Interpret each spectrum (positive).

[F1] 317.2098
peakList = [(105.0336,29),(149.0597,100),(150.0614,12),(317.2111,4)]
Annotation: A weak lead: FA 18:3;O, C18H30O3, [M+Na]+. Another ion of the same compound would help confirm this. Observed at 410 s.
Assigned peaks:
m/z 105.0336 C7H5O+
m/z 149.0597 C9H9O2+
m/z 317.2111 C18H30NaO3+ (precursor)

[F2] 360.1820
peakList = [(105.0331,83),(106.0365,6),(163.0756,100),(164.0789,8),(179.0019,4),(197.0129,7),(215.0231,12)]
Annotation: [M+NH4]+ of C20H22O5; best candidate, uncertain: Di(propylene glycol) dibenzoate, CC(COCC(C)OC(=O)c1ccccc1)OC(=O)c1ccccc1. Likely class: Benzene and substituted derivatives. Observed at 404 s.
Chance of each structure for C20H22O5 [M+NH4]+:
62% Di(propylene glycol) dibenzoate, CC(COCC(C)OC(=O)c1ccccc1)OC(=O)c1ccccc1
14% 2-(2-benzoyloxypropoxy)propyl benzoate, CC(COC(=O)c1ccccc1)OCC(C)OC(=O)c1ccccc1
6% 2-(1-benzoyloxypropan-2-yloxy)propyl benzoate, CC(COC(=O)c1ccccc1)OC(C)COC(=O)c1ccccc1
4% 3-(3-benzoyloxypropoxy)propyl benzoate, O=C(OCCCOCCCOC(=O)c1ccccc1)c1ccccc1
14% not listed
Assigned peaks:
m/z 105.0331 C7H5O+
m/z 163.0756 C10H11O2+

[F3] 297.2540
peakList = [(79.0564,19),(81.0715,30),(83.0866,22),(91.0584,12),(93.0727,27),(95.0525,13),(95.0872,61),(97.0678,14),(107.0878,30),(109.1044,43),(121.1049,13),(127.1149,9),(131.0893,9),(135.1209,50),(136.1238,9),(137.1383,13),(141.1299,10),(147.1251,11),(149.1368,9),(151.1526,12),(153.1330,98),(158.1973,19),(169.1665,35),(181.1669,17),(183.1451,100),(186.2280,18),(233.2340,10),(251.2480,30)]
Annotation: Mass differences fit CH2O2 to 251.2480. Low-mass fragments fit 95.0872 C7H11+, 83.0866 C6H11+, 81.0715 C6H9+. Observed at 425 s.

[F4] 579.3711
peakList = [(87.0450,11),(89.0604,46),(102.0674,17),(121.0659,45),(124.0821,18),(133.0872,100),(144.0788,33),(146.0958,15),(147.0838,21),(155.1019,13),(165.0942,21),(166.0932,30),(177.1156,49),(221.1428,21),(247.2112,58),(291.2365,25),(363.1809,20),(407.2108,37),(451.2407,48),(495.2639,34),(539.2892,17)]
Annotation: Low-mass fragments fit 89.0604 C4H9O2+, 87.0450 C4H7O2+. Often a marker: 89.0604 (polyethylene glycol unit); isomers are possible. Observed at 412 s.

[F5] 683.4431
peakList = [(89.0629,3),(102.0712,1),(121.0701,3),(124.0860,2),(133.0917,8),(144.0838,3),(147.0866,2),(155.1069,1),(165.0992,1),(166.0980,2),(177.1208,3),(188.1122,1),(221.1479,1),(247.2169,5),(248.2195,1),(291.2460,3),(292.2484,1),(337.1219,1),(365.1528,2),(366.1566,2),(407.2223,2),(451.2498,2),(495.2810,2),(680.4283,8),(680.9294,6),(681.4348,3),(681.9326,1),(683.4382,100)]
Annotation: Tentative composition C35H64NaO11+. This scan alone may not settle the call. Observed at 418 s.

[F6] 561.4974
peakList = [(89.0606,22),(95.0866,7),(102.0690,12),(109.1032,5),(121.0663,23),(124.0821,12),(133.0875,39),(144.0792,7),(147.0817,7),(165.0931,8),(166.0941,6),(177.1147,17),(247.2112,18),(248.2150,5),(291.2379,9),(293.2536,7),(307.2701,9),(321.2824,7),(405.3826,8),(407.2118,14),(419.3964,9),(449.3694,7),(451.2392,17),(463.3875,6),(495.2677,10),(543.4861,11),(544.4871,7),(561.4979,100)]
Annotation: Mass differences fit H2O to 543.4861. Low-mass fragments fit 109.1032 C8H13+, 95.0866 C7H11+, 89.0606 C4H9O2+. Often a marker: 89.0606 (polyethylene glycol unit); isomers are possible. Observed at 412 s.

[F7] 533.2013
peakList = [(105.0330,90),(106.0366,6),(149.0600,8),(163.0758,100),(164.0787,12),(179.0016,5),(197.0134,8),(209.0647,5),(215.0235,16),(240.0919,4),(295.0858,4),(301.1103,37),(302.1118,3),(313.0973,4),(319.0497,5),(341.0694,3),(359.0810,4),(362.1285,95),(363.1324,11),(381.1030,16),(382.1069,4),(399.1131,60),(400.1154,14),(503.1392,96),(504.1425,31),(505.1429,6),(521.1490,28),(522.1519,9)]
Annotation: Tentative composition C26H26FN8O4+. The call may need more than this one scan. Observed at 405 s.
Chance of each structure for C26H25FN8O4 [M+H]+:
43% C#CCN(Cc1cc2c(=O)[nH]c(C)nc2cc1C)c1ccc(C(=O)NC(CCc2nn[nH]n2)C(=O)O)c(F)c1
57% not listed

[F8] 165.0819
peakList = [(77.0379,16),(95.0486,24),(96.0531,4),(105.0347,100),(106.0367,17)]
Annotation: Tentative composition C10H11O2+. The selected precursor is its M+2 isotope peak. Observed at 409 s.

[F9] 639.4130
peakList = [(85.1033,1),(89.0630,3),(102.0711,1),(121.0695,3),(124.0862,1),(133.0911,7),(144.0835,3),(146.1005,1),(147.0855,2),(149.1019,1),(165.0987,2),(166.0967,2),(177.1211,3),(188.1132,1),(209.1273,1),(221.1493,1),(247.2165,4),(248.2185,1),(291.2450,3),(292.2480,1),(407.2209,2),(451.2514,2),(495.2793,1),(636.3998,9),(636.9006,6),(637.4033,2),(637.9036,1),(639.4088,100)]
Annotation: Tentative composition C33H60NaO10+. This scan alone may not settle the call. Observed at 420 s.

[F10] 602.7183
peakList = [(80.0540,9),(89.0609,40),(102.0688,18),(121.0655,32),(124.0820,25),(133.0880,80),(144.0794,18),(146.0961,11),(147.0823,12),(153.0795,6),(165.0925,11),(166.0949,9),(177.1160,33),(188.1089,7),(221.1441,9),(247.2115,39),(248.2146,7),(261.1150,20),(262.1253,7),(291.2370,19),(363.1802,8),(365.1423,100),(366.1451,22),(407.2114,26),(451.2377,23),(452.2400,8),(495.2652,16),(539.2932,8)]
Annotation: Low-mass fragments fit 89.0609 C4H9O2+. Often a marker: 89.0609 (polyethylene glycol unit); isomers are possible. Observed at 413 s.

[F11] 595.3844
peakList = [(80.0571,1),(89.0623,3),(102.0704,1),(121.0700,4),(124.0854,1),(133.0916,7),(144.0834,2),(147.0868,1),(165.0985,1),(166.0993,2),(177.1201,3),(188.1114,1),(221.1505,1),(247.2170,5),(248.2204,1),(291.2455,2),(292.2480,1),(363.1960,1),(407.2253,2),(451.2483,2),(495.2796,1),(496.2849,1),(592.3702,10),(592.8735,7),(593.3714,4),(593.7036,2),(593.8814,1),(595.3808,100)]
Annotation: Tentative composition C31H56NaO9+. This scan alone may not settle the call. Observed at 420 s.

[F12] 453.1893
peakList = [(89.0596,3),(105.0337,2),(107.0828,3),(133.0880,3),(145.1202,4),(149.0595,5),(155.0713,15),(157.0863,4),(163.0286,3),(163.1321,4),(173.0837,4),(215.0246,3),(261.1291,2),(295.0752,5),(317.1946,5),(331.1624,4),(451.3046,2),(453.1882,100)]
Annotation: Tentative composition C24H30NaO7+. This scan alone may not settle the call. Observed at 399 s.
Chance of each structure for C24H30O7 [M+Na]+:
16% CC(COCCOCCOCC(C)OC(=O)c1ccccc1)OC(=O)c1ccccc1
84% not listed
Assigned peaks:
m/z 105.0337 C7H5O+
m/z 155.0713 C8H11O3+
m/z 157.0863 C8H13O3+
m/z 163.1321 C8H19O3+
m/z 453.1882 C24H30NaO7+ (precursor)

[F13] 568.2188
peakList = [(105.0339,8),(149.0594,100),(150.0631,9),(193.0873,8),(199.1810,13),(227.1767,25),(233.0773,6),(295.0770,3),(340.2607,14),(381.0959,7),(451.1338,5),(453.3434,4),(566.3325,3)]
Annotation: Ion C30H34NO10+, likely [M+NH4]+ of C30H30O10; structure open. Likely class: Benzene and substituted derivatives. This scan alone may not settle the call. Observed at 401 s.
Chance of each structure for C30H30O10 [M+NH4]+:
12% O=C(OCCOCCOC(=O)c1ccccc1C(=O)OCCOCCOC(=O)c1ccccc1)c1ccccc1 (in silico)
5% O=C(OCCOCCOC(=O)c1ccc(C(=O)OCCOCCOC(=O)c2ccccc2)cc1)c1ccccc1 (in silico)
83% not listed
Assigned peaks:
m/z 105.0339 C7H5O+
m/z 149.0594 C9H9O2+
m/z 193.0873 C11H13O3+
m/z 381.0959 C21H17O7+

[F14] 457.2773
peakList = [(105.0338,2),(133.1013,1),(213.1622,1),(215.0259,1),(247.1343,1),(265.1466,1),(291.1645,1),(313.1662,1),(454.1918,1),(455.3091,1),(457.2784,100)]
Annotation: Ion C22H42NaO8+, likely [M+Na]+ of C22H42O8; structure open. This scan alone may not settle the call. Observed at 397 s.
Chance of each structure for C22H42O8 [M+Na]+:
23% Bis[2-(2-butoxyethoxy)ethyl] hexandioate, CCCCOCCOCCOC(=O)CCCCC(=O)OCCOCCOCCCC
3% bis[2-(2-butoxyethoxy)ethyl] 3-methylpentanedioate, CCCCOCCOCCOC(=O)CC(C)CC(=O)OCCOCCOCCCC
3% bis[2-(2-butoxyethoxy)ethyl] 2,3-dimethylbutanedioate, CCCCOCCOCCOC(=O)C(C)C(C)C(=O)OCCOCCOCCCC
71% not listed
Assigned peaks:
m/z 105.0338 C7H5O+
m/z 133.1013 C10H13+
m/z 247.1343 C15H19O3+
m/z 313.1662 C14H26NaO6+
m/z 457.2784 C22H42NaO8+ (precursor)

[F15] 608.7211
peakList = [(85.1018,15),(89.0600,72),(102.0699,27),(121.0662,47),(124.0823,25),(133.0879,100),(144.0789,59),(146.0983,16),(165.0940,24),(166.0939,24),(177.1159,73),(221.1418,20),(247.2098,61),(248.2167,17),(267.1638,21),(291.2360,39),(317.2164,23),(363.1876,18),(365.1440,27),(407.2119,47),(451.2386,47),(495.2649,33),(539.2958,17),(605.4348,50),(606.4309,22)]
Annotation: Low-mass fragments fit 89.0600 C4H9O2+, 85.1018 C6H13+. Often a marker: 89.0600 (polyethylene glycol unit); isomers are possible. Observed at 412 s.

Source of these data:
Source: Homo sapiens
MS platform: maXis
Preparation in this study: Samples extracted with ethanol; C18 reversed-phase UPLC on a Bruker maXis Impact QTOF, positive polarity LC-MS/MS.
Clinical group: healthy late preterm infant
Method: C18 RP-UPLC maXis Impact positive mode
Material: skin swab
